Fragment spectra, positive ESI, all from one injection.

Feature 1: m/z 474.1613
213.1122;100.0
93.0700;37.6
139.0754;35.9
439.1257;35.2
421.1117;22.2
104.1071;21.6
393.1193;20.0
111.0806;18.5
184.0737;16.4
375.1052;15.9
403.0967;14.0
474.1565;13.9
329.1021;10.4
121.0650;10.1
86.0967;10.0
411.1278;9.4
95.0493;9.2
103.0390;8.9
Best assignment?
Ion formula probably C20H28NO12+. This scan alone may not settle the call. Estimated probability 0.86. It comes off at 2.7 min.
Annotated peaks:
474.1565: precursor
393.1193: C19H21O9+ (CH7NO3 lost)
329.1021: C18H17O6+
213.1122: C11H17O4+
184.0737: C9H12O4+•
139.0754: C8H11O2+
121.0650: C8H9O+
111.0806: C7H11O+
103.0390: C4H7O3+
95.0493: C6H7O+
93.0700: C7H9+

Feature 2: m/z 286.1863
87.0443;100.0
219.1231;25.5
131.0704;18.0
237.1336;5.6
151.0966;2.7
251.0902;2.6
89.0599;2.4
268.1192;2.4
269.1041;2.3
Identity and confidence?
C11H28NO7+; most likely C11H24O7 as [M+NH4]+. No structure assigned. Estimated probability 0.70. It comes off at 2.6 min.
Chance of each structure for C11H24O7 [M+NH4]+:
COC(O)COCCOCCOCCOCCO, p=0.15
not listed, p=0.85
Annotated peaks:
237.1336: C10H21O6+ (CH7NO lost)
219.1231: C10H19O5+ (CH9NO2 lost)
131.0704: C6H11O3+
87.0443: C4H7O2+

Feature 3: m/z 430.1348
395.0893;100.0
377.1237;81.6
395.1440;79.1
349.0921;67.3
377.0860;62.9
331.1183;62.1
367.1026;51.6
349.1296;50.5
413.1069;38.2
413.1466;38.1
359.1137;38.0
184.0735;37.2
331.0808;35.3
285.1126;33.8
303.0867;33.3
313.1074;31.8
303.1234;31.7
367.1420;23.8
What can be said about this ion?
Not annotated. It comes off at 2.6 min.

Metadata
Source given for the study: Ocean Environmental Samples
MS platform: Q Exactive
This injection: method: Q Exactive
Title: 220420 EcoHABMBARI0421 EnvMetabOrbi
